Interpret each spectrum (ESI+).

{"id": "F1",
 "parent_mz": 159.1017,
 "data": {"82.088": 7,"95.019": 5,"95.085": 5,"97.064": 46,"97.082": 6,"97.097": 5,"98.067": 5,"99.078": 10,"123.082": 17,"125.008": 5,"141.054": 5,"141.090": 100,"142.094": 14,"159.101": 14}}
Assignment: Ion C8H15O3+, likely [M+H]+ of C8H14O3; structure open. A better scan would help confirm this. Estimated probability 0.81. It comes off at 1.7 min.
Assigned peaks: 95.085 C7H11+ (loss of CH2O2 + H2O) | 97.064 C6H9O+ (loss of C2H6O2) | 141.090 C8H13O2+ (loss of H2O) | 159.101 C8H15O3+ (precursor)

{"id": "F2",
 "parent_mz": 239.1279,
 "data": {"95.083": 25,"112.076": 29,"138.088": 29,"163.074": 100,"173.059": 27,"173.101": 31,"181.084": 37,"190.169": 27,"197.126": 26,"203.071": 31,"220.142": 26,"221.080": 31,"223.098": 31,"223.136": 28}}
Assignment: Tentative composition C13H19O4+. Much of the strong signal is not assigned to this ion. It comes off at 1.8 min.

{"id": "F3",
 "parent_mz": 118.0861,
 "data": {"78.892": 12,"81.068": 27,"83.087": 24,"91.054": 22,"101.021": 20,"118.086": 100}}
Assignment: Composition C5H12NO2+; not identified further. A better scan would help confirm this. It comes off at 1.8 min.

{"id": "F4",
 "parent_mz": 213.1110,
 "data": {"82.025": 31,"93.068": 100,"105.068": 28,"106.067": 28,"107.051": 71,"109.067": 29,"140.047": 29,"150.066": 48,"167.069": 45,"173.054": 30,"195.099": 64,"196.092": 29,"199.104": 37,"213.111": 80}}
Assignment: Tentative composition C11H17O4+. A better scan would help confirm this. Much of the strong signal is not assigned to this ion. It comes off at 1.8 min.

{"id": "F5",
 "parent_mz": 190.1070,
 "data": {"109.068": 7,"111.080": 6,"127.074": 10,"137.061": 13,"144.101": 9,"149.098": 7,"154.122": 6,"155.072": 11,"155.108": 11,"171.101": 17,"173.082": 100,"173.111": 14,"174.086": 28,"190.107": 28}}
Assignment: Tentative composition C8H16NO4+. It comes off at 1.8 min.

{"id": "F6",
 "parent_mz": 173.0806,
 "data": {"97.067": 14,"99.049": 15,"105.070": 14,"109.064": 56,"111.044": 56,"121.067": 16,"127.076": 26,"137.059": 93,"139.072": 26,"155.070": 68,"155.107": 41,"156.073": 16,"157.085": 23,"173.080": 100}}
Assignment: Mass differences fit H2O to 155.070, 2 H2O to 137.059, CH2O2 to 127.076, CH2O2 + H2O to 109.064. By mass alone: 111.044 C6H7O2+, 105.070 C8H9+. No formula scored well. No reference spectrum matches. It comes off at 1.8 min.

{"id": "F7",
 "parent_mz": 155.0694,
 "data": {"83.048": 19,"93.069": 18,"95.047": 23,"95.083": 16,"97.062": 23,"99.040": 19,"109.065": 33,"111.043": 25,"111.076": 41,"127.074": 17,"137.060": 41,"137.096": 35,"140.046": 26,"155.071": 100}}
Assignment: Tentative composition C8H11O3+. A better scan would help confirm this. It comes off at 1.8 min.

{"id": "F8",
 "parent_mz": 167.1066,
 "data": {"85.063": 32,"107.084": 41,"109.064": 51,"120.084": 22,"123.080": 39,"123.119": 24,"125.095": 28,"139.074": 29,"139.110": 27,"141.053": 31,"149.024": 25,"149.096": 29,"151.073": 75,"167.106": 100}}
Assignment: Composition C10H15O2+; not identified further. A better scan would help confirm this. It comes off at 1.9 min.

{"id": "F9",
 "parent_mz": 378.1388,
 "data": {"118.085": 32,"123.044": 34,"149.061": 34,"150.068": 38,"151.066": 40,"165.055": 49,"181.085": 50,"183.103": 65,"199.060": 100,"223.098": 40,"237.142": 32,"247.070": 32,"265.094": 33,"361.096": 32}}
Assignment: Tentative composition C15H24NO10+. A better scan would help confirm this. It comes off at 1.9 min.

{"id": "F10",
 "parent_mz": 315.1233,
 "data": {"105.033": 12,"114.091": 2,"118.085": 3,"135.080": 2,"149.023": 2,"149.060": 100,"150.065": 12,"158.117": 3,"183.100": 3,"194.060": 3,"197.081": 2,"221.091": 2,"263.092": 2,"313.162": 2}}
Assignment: [M+H]+ of C18H18O5; a weak lead is Diethylene glycol dibenzoate, O=C(OCCOCCOC(=O)c1ccccc1)c1ccccc1 or something close to it. A better scan would help confirm this. Estimated probability 0.68. It comes off at 1.9 min.
Chance of each structure for C18H18O5 [M+H]+: Diethylene glycol dibenzoate, O=C(OCCOCCOC(=O)c1ccccc1)c1ccccc1 (0.31) | something else (0.69)
Assigned peaks: 105.033 C7H5O+ | 149.060 C9H9O2+

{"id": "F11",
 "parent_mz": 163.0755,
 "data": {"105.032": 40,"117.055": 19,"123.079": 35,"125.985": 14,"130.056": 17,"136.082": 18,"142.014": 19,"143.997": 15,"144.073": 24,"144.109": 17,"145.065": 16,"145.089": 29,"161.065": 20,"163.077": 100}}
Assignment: Tentative composition C10H11O2+. May be an in-source fragment. Much of the strong signal is not assigned to this ion. It comes off at 1.9 min.

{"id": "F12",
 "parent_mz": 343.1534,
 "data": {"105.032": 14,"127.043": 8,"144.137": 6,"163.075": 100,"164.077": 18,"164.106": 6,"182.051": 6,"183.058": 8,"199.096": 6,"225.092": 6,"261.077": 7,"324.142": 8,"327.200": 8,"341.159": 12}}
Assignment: [M+H]+ of C20H22O5; a weak lead is Di(propylene glycol) dibenzoate, CC(COCC(C)OC(=O)c1ccccc1)OC(=O)c1ccccc1 or something close to it. Estimated probability 0.65. It comes off at 2.0 min.
Chance of each structure for C20H22O5 [M+H]+: Di(propylene glycol) dibenzoate, CC(COCC(C)OC(=O)c1ccccc1)OC(=O)c1ccccc1 (0.43) | something else (0.57)
Assigned peaks: 163.075 C10H11O2+ | 199.096 C10H15O4+ | 225.092 C15H13O2+ | 261.077 C14H13O5+ (loss of C6H10)

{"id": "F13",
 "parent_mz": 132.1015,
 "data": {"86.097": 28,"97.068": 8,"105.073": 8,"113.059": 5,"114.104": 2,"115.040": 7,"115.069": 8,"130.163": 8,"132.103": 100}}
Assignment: Composition C6H14NO2+; not identified further. A better scan would help confirm this. It comes off at 2.0 min.

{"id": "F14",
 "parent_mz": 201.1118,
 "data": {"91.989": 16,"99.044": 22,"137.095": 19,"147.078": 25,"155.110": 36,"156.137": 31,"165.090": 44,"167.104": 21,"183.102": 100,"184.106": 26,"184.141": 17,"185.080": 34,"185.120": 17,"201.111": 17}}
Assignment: Tentative composition C10H17O4+. It comes off at 2.0 min.

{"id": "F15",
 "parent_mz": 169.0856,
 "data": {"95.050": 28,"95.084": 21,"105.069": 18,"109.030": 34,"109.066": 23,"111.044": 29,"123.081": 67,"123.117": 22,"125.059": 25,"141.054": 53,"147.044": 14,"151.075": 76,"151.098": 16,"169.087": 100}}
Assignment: Composition C9H13O3+; not identified further. It comes off at 2.0 min.

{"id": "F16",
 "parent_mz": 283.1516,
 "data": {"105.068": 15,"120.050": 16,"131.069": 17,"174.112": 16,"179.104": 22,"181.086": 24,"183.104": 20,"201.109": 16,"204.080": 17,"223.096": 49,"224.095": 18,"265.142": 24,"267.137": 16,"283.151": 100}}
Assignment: No formula scored well. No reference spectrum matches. It comes off at 2.0 min.

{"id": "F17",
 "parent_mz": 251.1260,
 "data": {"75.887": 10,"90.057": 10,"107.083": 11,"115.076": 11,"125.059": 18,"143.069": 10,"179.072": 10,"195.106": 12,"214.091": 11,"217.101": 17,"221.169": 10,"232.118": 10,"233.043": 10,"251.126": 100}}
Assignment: Tentative composition C12H20NaO4+. It comes off at 2.0 min.

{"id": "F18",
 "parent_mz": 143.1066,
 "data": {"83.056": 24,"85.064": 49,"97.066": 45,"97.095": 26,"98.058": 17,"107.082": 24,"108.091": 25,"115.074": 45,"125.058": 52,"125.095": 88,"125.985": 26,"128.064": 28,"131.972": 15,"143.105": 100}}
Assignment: Ion C8H15O2+, likely [M+H]+ of C8H14O2; structure open. It comes off at 2.1 min.

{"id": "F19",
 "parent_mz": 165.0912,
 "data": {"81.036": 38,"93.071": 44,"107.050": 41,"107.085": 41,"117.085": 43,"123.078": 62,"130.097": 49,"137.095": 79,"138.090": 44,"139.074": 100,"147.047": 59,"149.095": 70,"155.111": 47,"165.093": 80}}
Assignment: Mass differences fit CO to 137.095. By mass alone: 107.085 C8H11+, 107.050 C7H7O+, 93.071 C7H9+. No formula scored well. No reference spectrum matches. It comes off at 2.1 min.

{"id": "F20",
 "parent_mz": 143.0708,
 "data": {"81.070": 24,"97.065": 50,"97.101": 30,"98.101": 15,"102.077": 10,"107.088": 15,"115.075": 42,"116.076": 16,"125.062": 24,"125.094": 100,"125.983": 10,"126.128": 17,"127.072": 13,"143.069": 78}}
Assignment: Composition C7H11O3+; not identified further. A better scan would help confirm this. It comes off at 2.1 min.

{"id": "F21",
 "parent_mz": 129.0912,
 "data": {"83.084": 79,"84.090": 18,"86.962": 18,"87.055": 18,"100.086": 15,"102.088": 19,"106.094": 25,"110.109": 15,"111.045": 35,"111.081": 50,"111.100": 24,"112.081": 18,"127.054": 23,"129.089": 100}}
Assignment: Mass differences fit H2O to 111.081. No formula scored well. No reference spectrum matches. It comes off at 2.1 min.

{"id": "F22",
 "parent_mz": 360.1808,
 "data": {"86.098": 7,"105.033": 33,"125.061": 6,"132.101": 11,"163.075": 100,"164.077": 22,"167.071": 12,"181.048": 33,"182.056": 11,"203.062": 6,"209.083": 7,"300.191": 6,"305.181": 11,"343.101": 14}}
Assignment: Ion C20H26NO5+, likely [M+H]+ of C20H25NO5; structure open. Estimated probability 0.78. It comes off at 2.1 min.
Chance of each structure for C20H22O5 [M+NH4]+: Di(propylene glycol) dibenzoate, CC(COCC(C)OC(=O)c1ccccc1)OC(=O)c1ccccc1 (0.18) | 2-(2-benzoyloxypropoxy)propyl benzoate, CC(COC(=O)c1ccccc1)OCC(C)OC(=O)c1ccccc1 (0.14) | something else (0.68)
Assigned peaks: 105.033 C7H5O+ | 132.101 C6H14NO2+ | 163.075 C10H11O2+ | 167.071 C9H11O3+

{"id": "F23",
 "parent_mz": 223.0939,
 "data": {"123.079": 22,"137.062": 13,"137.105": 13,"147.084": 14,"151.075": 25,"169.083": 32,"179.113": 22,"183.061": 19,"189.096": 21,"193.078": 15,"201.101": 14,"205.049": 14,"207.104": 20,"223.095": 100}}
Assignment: Tentative composition C10H16NaO4+. It comes off at 2.1 min.

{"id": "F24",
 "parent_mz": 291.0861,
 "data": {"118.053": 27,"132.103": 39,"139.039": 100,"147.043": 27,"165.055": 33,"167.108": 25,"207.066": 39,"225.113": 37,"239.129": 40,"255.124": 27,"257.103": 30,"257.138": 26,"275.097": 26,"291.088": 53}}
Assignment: Tentative composition C15H15O6+. Much of the strong signal is not assigned to this ion. It comes off at 2.1 min.

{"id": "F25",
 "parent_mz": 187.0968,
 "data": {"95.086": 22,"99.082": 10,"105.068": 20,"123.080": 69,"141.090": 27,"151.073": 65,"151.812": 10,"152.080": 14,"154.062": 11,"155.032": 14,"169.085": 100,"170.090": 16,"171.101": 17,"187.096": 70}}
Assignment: Ion C9H15O4+, likely [M+H]+ of C9H14O4; structure open. Estimated probability 0.73. It comes off at 2.1 min.
Assigned peaks: 95.086 C7H11+ (loss of C2H4O4) | 123.080 C8H11O+ (loss of CH2O2 + H2O) | 141.090 C8H13O2+ (loss of CH2O2) | 154.062 C8H10O3+• | 169.085 C9H13O3+ (loss of H2O) | 187.096 C9H15O4+ (precursor)

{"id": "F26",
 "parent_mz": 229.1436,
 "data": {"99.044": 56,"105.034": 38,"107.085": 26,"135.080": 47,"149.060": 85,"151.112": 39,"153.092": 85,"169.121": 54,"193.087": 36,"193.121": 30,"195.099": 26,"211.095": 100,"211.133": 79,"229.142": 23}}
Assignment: Tentative composition C12H21O4+. It comes off at 2.2 min.

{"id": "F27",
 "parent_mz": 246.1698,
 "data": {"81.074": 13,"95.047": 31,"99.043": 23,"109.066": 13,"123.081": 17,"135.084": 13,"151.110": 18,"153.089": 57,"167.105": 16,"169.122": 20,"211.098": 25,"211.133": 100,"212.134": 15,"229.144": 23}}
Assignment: Composition C12H24NO4+; not identified further. It comes off at 2.2 min.

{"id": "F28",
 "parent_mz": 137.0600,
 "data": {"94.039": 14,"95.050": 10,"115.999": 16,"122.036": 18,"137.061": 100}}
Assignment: Ion C8H9O2+, likely [M+H]+ of C8H8O2; structure open. It comes off at 2.2 min.

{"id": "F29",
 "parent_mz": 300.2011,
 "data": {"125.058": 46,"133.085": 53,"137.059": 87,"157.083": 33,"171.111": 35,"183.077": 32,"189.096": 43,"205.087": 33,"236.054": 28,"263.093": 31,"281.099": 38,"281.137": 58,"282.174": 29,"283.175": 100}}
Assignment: Tentative composition C12H30NO7+. A better scan would help confirm this. Much of the strong signal is not assigned to this ion. It comes off at 2.2 min.

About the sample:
Species: Homo sapiens
Instrument: maXis
Preparation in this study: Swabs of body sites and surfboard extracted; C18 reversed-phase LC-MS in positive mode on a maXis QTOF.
Material: skin swab: Head
Method: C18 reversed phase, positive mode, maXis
Project: Surferbiome Ireland
